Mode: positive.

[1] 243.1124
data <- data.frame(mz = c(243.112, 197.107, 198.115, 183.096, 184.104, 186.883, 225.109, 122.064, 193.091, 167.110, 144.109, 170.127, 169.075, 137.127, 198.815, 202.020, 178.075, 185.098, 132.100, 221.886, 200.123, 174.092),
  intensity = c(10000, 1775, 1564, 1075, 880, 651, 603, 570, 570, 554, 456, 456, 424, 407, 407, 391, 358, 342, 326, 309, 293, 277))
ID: Ion C14H15N2O2+, likely [M+H]+ of C14H14N2O2; structure open. RT = 4.1 min

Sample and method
Species: Homo sapiens
MS platform: maXis
Study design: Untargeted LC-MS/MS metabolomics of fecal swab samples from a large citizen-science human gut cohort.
Clinical group: unhealthy (not otherwise specified)
Extract: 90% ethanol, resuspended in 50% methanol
Material: feces
Study: AmericanGut3K dataset
